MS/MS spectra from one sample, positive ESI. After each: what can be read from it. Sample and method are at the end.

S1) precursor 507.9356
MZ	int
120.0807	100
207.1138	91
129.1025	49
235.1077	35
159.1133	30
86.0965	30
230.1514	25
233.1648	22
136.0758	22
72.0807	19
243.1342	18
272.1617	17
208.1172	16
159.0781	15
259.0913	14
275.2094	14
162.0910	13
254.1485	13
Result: By mass alone: 136.0758 C8H10NO+, 129.1025 C6H13N2O+, 120.0807 C8H10N+, 86.0965 C5H12N+, 72.0807 C4H10N+. Elutes at 4.5 min.

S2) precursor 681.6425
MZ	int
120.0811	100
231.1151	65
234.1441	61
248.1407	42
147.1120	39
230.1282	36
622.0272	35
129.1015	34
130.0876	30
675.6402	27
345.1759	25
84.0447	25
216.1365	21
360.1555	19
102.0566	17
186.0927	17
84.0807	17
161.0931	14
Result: By mass alone: 147.1120 C6H15N2O2+, 120.0811 C8H10N+, 84.0807 C5H10N+, 84.0447 C4H6NO+. Elutes at 3.3 min.

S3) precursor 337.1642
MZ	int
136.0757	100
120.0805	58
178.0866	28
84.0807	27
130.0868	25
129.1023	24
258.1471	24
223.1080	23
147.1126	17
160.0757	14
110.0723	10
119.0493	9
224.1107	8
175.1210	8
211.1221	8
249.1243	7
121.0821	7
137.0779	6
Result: By mass alone: 147.1126 C6H15N2O2+, 136.0757 C8H10NO+, 130.0868 C6H12NO2+, 129.1023 C6H13N2O+, 120.0805 C8H10N+, 84.0807 C5H10N+. Elutes at 3.0 min.

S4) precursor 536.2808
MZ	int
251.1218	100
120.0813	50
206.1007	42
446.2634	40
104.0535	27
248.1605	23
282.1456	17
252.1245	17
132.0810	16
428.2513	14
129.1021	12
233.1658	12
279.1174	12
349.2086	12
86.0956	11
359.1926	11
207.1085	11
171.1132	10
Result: Tentative formulas, best first: C27H42N3O6S+ (96% of fragment height). By mass alone: 132.0810 C9H10N+, 120.0813 C8H10N+. Elutes at 4.3 min.

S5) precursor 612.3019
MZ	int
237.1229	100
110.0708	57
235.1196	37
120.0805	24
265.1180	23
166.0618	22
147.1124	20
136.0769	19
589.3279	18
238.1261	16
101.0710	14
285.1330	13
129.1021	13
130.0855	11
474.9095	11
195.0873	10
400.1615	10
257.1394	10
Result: By mass alone: 147.1124 C6H15N2O2+, 120.0805 C8H10N+, 110.0708 C5H8N3+, 101.0710 C4H9N2O+. Elutes at 4.0 min.

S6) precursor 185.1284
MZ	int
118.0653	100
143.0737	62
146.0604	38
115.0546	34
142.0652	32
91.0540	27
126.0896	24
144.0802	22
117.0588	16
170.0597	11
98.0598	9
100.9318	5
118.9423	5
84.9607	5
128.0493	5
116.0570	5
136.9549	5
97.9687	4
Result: Tentative composition C9H17N2O2+. Some main peaks are unassigned, so the spectrum may be mixed. Elutes at 1.1 min.

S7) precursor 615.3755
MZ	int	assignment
385.3102	100	C26H41O2+
386.3148	30
403.3261	25
367.2973	21
227.1806	13
213.1618	11
215.1802	11	C16H23+
404.3262	11
253.1972	9
349.2910	9
255.2085	6
149.1317	6	C11H17+
279.2108	6	C21H27+
129.0930	6
293.2254	5	C22H29+
350.2945	5
157.1020	5	C12H13+
175.1513	5
Result: Tentative composition C32H55O11+. This spectrum alone may not be enough to confirm it. Estimated probability 0.61. Elutes at 5.3 min.

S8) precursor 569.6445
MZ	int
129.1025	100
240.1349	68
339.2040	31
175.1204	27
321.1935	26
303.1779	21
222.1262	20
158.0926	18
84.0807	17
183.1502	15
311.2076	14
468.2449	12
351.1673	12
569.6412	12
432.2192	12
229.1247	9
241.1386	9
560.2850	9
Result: By mass alone: 129.1025 C6H13N2O+, 84.0807 C5H10N+. Elutes at 3.6 min.

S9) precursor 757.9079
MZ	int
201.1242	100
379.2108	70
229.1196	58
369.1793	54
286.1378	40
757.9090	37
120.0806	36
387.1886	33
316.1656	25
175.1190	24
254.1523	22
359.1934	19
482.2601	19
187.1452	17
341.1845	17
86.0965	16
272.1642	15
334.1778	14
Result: By mass alone: 120.0806 C8H10N+, 86.0965 C5H12N+. Elutes at 4.5 min.

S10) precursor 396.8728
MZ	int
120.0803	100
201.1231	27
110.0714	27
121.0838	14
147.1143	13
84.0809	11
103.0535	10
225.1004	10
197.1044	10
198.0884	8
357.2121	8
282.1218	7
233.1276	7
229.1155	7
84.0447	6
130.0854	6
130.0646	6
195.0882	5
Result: By mass alone: 130.0646 C9H8N+, 120.0803 C8H10N+, 110.0714 C5H8N3+, 103.0535 C8H7+, 84.0809 C5H10N+, 84.0447 C4H6NO+. Elutes at 3.4 min.

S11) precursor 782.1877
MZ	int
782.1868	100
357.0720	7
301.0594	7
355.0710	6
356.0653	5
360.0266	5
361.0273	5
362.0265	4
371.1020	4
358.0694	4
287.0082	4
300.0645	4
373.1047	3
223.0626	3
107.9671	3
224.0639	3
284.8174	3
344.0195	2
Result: Likely siloxane background ion. This scan alone may not settle the call. Estimated probability 0.93. Elutes at 10.5 min.

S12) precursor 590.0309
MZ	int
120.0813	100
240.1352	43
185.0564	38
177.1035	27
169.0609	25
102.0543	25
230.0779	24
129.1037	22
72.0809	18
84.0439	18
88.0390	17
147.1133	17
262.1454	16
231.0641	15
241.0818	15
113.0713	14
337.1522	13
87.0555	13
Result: By mass alone: 169.0609 C7H9N2O3+, 120.0813 C8H10N+, 113.0713 C5H9N2O+, 102.0543 C4H8NO2+, 88.0390 C3H6NO2+, 87.0555 C3H7N2O+, 84.0439 C4H6NO+, 72.0809 C4H10N+. Elutes at 3.8 min.

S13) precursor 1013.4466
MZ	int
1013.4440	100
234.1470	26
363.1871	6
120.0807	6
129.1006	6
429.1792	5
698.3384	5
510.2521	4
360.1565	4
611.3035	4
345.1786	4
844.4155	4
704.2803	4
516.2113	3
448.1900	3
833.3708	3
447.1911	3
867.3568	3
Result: By mass alone: 120.0807 C8H10N+. Elutes at 3.7 min.

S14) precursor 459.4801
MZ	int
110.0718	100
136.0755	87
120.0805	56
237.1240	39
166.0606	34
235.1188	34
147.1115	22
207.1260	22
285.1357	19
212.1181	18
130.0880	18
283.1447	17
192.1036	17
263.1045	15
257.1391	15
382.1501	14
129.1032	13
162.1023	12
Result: By mass alone: 162.1023 C9H12N3+, 120.0805 C8H10N+. Elutes at 4.0 min.

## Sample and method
Sample origin: Homo sapiens
Acquired on: maXis
Run details: clinical group: HIV-, Current MDD; material: blood plasma
Data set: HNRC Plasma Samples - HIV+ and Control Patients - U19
